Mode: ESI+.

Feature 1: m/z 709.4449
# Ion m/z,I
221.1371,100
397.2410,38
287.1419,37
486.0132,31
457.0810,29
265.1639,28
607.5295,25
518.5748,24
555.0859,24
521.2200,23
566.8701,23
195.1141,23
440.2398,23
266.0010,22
Peaks explained: 287.1419 C21H19O+, 265.1639 C12H25O6+. Best ion formula, uncertain: C46H61O6+. Some main peaks are unassigned, so the spectrum may be mixed. Observed at 4.2 min.

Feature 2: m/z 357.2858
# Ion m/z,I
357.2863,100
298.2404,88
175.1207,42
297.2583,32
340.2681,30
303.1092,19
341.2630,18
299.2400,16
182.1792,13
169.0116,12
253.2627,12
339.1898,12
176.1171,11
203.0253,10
Best ion formula, uncertain: C18H37N4O3+. Observed at 5.2 min.

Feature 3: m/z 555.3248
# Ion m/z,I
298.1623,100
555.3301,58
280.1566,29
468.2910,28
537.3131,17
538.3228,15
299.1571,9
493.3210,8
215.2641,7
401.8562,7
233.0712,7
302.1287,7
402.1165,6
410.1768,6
Neutral losses: H2O to 537.3131. Ranked ion formulas (unconfirmed): C32H47N2O4S+ 0.65. If C32H47N2O4S+: fragment formulas: 537.3131 C32H45N2O3S+, 299.1571 C18H23N2S+, 298.1623 C19H24NS+, 280.1566 C12H26NO4S+. Observed at 5.8 min.

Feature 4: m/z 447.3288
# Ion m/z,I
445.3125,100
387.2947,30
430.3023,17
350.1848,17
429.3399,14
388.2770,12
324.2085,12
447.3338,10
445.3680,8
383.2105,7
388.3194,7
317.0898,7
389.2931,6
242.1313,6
Neutral losses: NH3 to 430.3023. Best ion formula, uncertain: C23H44N4NaO3+. This ion alone may not settle the call. Observed at 6.3 min.

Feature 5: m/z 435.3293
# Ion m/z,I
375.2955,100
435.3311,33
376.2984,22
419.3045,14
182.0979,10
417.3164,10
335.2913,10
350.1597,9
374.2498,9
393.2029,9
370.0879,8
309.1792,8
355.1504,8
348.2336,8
Ion formula C22H44N4NaO3+; adduct and structure open. This ion alone may not settle the call. Observed at 6.4 min.

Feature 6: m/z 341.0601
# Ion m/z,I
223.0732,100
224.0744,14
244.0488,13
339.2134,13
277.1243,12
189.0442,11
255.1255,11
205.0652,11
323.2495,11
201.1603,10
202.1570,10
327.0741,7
Ranked ion formulas (unconfirmed): C14H14FN2O5S+ 0.13. Observed at 6.5 min.

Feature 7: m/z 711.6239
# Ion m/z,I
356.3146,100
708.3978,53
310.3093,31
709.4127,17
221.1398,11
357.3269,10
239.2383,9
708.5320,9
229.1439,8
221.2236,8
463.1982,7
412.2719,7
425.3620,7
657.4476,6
Best ion formula, uncertain: C42H83N2O6+. Estimated probability 0.54. Observed at 8.2 min.

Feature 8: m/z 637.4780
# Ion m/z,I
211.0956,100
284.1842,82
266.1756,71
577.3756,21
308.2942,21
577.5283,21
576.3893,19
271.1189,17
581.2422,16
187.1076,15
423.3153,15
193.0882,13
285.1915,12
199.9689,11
Ranked ion formulas (unconfirmed): C36H65N2O7+ 0.24. Observed at 8.9 min.

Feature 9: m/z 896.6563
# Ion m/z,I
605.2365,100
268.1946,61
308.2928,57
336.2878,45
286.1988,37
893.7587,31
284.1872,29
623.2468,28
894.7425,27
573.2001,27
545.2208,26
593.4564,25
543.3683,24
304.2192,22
Unknown. Observed at 9.6 min.

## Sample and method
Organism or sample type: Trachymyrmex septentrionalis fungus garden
Instrument: maXis
Sample: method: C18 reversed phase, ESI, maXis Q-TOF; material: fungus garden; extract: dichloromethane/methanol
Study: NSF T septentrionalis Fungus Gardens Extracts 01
